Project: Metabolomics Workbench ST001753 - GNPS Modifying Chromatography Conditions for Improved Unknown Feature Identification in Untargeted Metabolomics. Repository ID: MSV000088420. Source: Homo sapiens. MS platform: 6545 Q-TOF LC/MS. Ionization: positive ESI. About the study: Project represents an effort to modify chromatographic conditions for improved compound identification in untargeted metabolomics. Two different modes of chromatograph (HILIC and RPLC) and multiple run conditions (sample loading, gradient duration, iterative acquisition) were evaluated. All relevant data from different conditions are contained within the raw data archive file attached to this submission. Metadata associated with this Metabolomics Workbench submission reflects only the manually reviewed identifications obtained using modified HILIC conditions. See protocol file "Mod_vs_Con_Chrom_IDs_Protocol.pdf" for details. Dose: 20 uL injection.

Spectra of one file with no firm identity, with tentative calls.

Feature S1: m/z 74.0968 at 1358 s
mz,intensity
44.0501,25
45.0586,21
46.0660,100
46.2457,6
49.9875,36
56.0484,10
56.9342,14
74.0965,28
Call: The ion is C4H12N+. May be an in-source fragment.
Fragment ions: 44.0501 = C2H6N+ | 46.0660 = C2H8N+ | 74.0965 = C4H12N+ precursor

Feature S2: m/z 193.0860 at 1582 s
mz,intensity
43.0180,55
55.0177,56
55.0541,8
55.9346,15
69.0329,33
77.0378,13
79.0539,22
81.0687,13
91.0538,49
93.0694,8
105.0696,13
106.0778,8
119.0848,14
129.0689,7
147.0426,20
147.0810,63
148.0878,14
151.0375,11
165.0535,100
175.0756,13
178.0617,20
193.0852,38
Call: The ion is C11H13O3+.
Fragment ions: 43.0180 = C2H3O+ | 55.0177 = C3H3O+ | 55.0541 = C4H7+ | 69.0329 = C4H5O+ | 77.0378 = C6H5+ | 79.0539 = C6H7+ | 91.0538 = C7H7+ | 93.0694 = C7H9+ | 105.0696 = C8H9+ | 119.0848 = C9H11+ | 129.0689 = C10H9+ | 147.0810 = C10H11O+ | 148.0878 = C10H12O+• | 175.0756 = C11H11O2+ | 178.0617 = C10H10O3+• | 193.0852 = C11H13O3+ precursor

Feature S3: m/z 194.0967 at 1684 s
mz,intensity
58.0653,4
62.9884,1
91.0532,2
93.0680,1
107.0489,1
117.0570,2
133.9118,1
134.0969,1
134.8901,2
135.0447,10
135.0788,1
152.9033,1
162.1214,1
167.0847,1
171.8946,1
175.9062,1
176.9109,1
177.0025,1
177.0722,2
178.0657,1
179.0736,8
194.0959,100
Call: Ion C14H12N+, likely [M+H]+ of C14H11N; structure open.

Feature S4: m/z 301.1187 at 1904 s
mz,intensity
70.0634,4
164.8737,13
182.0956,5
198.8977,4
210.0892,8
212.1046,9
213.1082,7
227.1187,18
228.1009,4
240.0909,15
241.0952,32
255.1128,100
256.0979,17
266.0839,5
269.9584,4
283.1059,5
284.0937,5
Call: Best ion formula, uncertain: C16H17N2O4+. This spectrum alone may not be enough to confirm it.
Fragment ions: 182.0956 = C13H12N+ | 227.1187 = C14H15N2O+ | 228.1009 = C14H14NO2+ | 255.1128 = C15H15N2O2+

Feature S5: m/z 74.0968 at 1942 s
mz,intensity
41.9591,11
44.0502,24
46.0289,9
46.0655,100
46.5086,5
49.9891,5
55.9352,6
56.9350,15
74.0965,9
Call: Best ion formula, uncertain: C4H12N+.
Fragment ions: 44.0502 = C2H6N+ | 46.0655 = C2H8N+ | 74.0965 = C4H12N+ precursor

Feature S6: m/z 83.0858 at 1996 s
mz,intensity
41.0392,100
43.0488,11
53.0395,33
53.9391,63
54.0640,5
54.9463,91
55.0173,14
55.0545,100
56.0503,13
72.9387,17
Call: Best ion formula, uncertain: C6H11+. This spectrum alone may not be enough to confirm it.
Fragment ions: 41.0392 = C3H5+ | 53.0395 = C4H5+ | 55.0545 = C4H7+

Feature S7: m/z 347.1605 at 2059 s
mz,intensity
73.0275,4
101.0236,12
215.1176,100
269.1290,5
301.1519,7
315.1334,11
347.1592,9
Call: Ion C18H23N2O5+, likely [M+H]+ of C18H22N2O5; structure open.
Fragment ions: 73.0275 = C3H5O2+ | 101.0236 = C4H5O3+ | 215.1176 = C13H15N2O+ | 269.1290 = C16H17N2O2+ | 315.1334 = C17H19N2O4+ | 347.1592 = C18H23N2O5+ precursor

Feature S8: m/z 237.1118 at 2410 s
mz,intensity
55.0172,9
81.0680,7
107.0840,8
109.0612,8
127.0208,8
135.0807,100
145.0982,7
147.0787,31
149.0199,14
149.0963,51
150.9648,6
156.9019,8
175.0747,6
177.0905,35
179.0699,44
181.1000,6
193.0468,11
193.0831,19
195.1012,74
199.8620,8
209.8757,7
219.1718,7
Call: Best ion formula, uncertain: C13H17O4+. This spectrum alone may not be enough to confirm it.
Fragment ions: 55.0172 = C3H3O+ | 135.0807 = C9H11O+ | 149.0963 = C10H13O+ | 175.0747 = C11H11O2+ | 177.0905 = C11H13O2+ | 179.0699 = C10H11O3+ | 195.1012 = C11H15O3+

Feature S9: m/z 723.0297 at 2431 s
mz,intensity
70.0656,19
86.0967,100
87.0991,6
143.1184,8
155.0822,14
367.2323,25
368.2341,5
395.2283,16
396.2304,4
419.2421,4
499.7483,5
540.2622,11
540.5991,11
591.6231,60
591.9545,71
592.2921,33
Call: Fragments with one fitting formula: 86.0967 C5H12N+, 70.0656 C4H8N+.

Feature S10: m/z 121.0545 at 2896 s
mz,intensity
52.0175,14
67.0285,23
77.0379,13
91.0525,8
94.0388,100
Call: Unassigned.

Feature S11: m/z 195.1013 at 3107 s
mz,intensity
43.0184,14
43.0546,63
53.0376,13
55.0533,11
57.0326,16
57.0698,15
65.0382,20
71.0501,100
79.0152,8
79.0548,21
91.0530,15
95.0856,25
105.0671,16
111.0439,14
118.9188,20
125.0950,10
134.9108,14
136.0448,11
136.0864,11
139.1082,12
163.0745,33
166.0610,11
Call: Best ion formula, uncertain: C11H15O3+.
Fragment ions: 43.0184 = C2H3O+ | 43.0546 = C3H7+ | 53.0376 = C4H5+ | 55.0533 = C4H7+ | 57.0326 = C3H5O+ | 57.0698 = C4H9+ | 65.0382 = C5H5+ | 71.0501 = C4H7O+ | 79.0548 = C6H7+ | 95.0856 = C7H11+ | 111.0439 = C6H7O2+ | 163.0745 = C10H11O2+

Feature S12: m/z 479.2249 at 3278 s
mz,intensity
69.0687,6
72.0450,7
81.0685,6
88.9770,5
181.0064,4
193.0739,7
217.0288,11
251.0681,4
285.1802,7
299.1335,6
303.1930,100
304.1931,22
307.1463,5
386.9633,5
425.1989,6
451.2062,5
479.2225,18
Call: Best ion formula, uncertain: C23H36NaO9+.
Fragment ions: 299.1335 = C11H23O9+ | 303.1930 = C17H28NaO3+ | 479.2225 = C23H36NaO9+ precursor

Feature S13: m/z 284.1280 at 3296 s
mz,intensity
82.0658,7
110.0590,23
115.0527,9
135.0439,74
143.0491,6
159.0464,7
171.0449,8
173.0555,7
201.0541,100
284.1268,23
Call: Formula candidates: C17H18NO3+ 0.84. Under C17H18NO3+: peaks explained: 201.0541 C12H9O3+, 171.0449 C11H7O2+, 143.0491 C10H7O+, 135.0439 C8H7O2+, 110.0590 C6H8NO+, 82.0658 C5H8N+.

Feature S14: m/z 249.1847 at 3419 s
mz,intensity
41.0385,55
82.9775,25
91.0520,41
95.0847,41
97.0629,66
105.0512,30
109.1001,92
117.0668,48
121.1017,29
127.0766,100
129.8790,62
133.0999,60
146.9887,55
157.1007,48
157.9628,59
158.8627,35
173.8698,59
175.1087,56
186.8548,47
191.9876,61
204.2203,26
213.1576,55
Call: Best ion formula, uncertain: C16H25O2+. Much of the strong signal is not assigned to this ion.

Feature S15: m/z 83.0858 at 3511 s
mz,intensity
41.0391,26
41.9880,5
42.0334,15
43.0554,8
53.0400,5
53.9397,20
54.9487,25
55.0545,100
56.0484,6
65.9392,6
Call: Best ion formula, uncertain: C6H11+. Another ion of the same compound would help confirm this.
Fragment ions: 41.0391 = C3H5+ | 55.0545 = C4H7+

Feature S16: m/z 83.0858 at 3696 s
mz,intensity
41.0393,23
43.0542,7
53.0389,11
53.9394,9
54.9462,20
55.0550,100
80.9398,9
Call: Best ion formula, uncertain: C6H11+. This spectrum alone may not be enough to confirm it.
Fragment ions: 41.0393 = C3H5+ | 43.0542 = C3H7+ | 53.0389 = C4H5+ | 55.0550 = C4H7+

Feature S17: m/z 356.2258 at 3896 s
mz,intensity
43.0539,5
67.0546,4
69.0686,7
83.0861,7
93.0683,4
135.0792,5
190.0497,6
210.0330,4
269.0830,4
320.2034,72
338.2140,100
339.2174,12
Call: Best ion formula, uncertain: C19H34NO3S+.
Fragment ions: 43.0539 = C3H7+ | 67.0546 = C5H7+ | 83.0861 = C6H11+ | 320.2034 = C19H30NOS+ | 338.2140 = C19H32NO2S+

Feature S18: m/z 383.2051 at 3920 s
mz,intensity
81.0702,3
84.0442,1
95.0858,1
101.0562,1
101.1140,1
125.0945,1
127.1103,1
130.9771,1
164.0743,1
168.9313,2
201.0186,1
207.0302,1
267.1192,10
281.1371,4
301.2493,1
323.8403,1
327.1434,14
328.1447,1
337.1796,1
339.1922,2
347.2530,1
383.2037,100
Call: Best ion formula, uncertain: C18H32NaO7+.

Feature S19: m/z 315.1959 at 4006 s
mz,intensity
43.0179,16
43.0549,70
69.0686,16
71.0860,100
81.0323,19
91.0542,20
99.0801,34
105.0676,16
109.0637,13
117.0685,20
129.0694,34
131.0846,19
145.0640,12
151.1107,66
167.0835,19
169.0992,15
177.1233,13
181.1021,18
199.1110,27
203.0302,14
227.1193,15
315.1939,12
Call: Fragments with one fitting formula: 129.0694 C10H9+, 99.0801 C6H11O+, 91.0542 C7H7+, 71.0860 C5H11+, 43.0179 C2H3O+.

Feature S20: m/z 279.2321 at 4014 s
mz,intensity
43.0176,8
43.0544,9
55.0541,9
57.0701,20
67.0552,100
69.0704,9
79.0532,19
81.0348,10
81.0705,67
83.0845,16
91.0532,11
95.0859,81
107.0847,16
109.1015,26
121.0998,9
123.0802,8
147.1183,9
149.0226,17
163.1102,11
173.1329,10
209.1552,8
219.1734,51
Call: The ion is C18H31O2+. Class: Fatty Acyls.
Fragment ions: 43.0176 = C2H3O+ | 43.0544 = C3H7+ | 55.0541 = C4H7+ | 57.0701 = C4H9+ | 69.0704 = C5H9+ | 79.0532 = C6H7+ | 81.0705 = C6H9+ | 91.0532 = C7H7+ | 95.0859 = C7H11+ | 107.0847 = C8H11+ | 109.1015 = C8H13+ | 123.0802 = C8H11O+ | 219.1734 = C15H23O+

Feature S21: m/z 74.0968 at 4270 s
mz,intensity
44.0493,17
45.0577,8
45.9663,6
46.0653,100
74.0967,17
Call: The ion is C4H12N+. Class: Organonitrogen compounds. May be an in-source fragment.
Fragment ions: 44.0493 = C2H6N+ | 46.0653 = C2H8N+ | 74.0967 = C4H12N+ precursor

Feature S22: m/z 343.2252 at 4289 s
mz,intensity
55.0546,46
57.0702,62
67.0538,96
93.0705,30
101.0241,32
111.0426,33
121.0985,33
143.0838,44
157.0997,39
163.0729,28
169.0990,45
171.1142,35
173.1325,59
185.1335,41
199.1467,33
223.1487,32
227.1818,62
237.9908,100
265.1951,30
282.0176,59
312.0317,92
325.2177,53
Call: Fragments with one fitting formula: 173.1325 C13H17+, 67.0538 C5H7+, 57.0702 C4H9+, 55.0546 C4H7+.
